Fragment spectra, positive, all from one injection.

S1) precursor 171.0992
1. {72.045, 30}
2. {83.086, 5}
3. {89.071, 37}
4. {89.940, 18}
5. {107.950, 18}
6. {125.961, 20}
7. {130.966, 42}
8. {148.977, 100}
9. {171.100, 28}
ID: Formula: undetermined. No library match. Observed at 1.6 min.

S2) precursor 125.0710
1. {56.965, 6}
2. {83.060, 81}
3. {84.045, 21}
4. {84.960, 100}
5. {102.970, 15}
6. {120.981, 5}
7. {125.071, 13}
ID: Ion formula probably C6H9N2O+. Much of the strong signal is not assigned to this ion. Observed at 2.0 min.

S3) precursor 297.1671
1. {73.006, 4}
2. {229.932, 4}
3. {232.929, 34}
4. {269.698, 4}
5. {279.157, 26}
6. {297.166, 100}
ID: Likely inorganic or metal-containing ion. A better scan would help confirm this. Observed at 3.8 min.

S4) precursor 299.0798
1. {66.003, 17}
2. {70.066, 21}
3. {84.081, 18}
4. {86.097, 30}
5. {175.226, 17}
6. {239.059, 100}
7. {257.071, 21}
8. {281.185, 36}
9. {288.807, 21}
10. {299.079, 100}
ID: Mass differences fit C2H4O2 to 239.059. Small ions: 86.097 C5H12N+, 84.081 C5H10N+, 70.066 C4H8N+. Possible markers: 86.097 (leucine or isoleucine immonium), 84.081 (lysine or pipecolate immonium), 70.066 (proline immonium). Formula: undetermined. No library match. Observed at 2.8 min.

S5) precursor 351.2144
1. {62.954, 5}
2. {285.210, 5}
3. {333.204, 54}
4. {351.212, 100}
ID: Ion formula probably C18H32NaO5+. Observed at 4.8 min.
Assigned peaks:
  351.212: precursor
  333.204: C18H30NaO4+

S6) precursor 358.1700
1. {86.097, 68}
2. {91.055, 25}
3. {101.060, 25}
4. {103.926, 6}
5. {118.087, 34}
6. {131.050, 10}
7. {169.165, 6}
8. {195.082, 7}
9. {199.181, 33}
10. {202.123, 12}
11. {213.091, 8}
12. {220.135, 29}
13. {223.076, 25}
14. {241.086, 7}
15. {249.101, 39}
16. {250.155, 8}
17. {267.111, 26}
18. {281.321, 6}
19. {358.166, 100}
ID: Small ions: 118.087 C5H12NO2+, 101.060 C5H9O2+, 91.055 C7H7+, 86.097 C5H12N+. Possible markers: 91.055 (benzyl or tropylium), 86.097 (leucine or isoleucine immonium). Formula: undetermined. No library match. Observed at 3.2 min.

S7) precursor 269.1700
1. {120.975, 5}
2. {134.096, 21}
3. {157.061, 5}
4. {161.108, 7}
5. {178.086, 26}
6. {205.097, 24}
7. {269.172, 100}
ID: Small ions: 134.096 C9H12N+. Formula: undetermined. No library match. Observed at 1.9 min.

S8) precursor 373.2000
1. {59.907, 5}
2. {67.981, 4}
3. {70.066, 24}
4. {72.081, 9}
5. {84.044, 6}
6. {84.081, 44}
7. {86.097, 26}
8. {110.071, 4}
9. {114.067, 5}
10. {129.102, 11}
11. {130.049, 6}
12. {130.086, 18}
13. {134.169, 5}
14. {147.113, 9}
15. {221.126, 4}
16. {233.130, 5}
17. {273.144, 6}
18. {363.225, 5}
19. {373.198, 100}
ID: Small ions: 147.113 C6H15N2O2+, 130.086 C6H12NO2+, 130.049 C5H8NO3+, 129.102 C6H13N2O+, 110.071 C5H8N3+, 86.097 C5H12N+, 84.081 C5H10N+, 84.044 C4H6NO+, 72.081 C4H10N+, 70.066 C4H8N+. Possible markers: 86.097 (leucine or isoleucine immonium), 84.081 (lysine or pipecolate immonium), 70.066 (proline immonium). Formula: undetermined. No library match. Observed at 0.5 min.

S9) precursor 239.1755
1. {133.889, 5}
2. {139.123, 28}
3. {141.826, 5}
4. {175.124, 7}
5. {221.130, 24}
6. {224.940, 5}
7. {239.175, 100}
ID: Ion formula probably C13H23N2O2+. Another ion of the same compound would help confirm this. Observed at 2.3 min.

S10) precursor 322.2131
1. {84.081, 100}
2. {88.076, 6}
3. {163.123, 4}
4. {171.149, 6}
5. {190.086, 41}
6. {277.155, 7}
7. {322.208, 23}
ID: Small ions: 171.149 C9H19N2O+, 88.076 C4H10NO+, 84.081 C5H10N+. Possible markers: 84.081 (lysine or pipecolate immonium). Tentative formulas, best first: C17H28N3O3+ (score 0.40, explains 95%). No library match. Observed at 3.0 min.

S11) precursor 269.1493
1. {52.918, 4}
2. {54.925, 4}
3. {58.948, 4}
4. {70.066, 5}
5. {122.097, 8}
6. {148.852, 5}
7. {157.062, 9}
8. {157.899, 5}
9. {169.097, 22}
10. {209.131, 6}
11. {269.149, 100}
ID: Ion formula probably C13H21N2O4+. Observed at 0.8 min.

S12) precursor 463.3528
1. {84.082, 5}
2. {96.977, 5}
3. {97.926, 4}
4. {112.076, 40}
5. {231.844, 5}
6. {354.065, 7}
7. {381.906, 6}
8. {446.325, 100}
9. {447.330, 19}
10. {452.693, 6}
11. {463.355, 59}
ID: Composition C27H47N2O4+; not identified further. A better scan would help confirm this. Observed at 3.8 min.
Assigned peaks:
  463.355: precursor
  446.325: C27H44NO4+
  112.076: C6H10NO+

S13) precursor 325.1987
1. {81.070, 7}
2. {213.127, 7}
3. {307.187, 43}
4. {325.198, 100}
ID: Tentatively Gemcabene, CC(C)(CCCCOCCCCC(C)(C)C(=O)O)C(=O)O or a related isomer (C16H30O5, [M+Na]+). Observed at 3.5 min.
Possible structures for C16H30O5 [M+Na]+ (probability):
  Gemcabene, CC(C)(CCCCOCCCCC(C)(C)C(=O)O)C(=O)O (0.47)
  Therlanubutanolide A, CCCCCCCC(O)C(O)CCC(O)C1CCC(=O)O1 (0.04)
  koninginin G, CCCCCCC(O)C1CCC2C(O)CCC(O)C2(O)O1 (0.03)
  not listed (0.46)
Assigned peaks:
  325.198: precursor
  307.187: C16H28NaO4+
  81.070: C6H9+

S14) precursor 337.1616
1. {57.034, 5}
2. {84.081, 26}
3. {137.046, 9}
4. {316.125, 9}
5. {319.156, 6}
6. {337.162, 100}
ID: Small ions: 137.046 C5H5N4O+, 84.081 C5H10N+, 57.034 C3H5O+. Possible markers: 84.081 (lysine or pipecolate immonium). Formula: undetermined. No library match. Observed at 3.1 min.

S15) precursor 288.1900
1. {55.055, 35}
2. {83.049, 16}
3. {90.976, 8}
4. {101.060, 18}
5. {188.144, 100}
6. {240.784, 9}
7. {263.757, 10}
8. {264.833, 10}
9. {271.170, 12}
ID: Small ions: 101.060 C5H9O2+, 83.049 C5H7O+, 55.055 C4H7+. Formula: undetermined. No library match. Observed at 3.9 min.

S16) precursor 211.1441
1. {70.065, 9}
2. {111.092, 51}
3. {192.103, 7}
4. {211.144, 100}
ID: Likely formula C11H18N2O2 ([M+H]+, ion C11H19N2O2+). Observed at 1.0 min.
Assigned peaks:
  211.144: precursor
  111.092: C6H11N2+
  70.065: C4H8N+

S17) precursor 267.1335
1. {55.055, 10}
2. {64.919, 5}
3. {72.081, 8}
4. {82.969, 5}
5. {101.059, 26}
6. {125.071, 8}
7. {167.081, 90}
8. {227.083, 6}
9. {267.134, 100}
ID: Ion formula probably C13H19N2O4+. Observed at 0.9 min.
Assigned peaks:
  267.134: precursor
  167.081: C8H11N2O2+
  125.071: C6H9N2O+
  101.059: C5H9O2+
  72.081: C4H10N+
  55.055: C4H7+

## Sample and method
Organism or sample type: Rattus norvegicus
Acquired on: Q Exactive
Study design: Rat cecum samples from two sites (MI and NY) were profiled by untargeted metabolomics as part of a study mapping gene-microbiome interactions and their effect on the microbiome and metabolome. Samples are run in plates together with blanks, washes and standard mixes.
Sample: extract: 50% MeOH; material: cecum; setting: site MI; method: C18 reverse phase, positive mode, Q Exactive
Dataset: CMI - SEED - Cecum Metabolomics
Keywords: rat, cecum, SEED, CMI
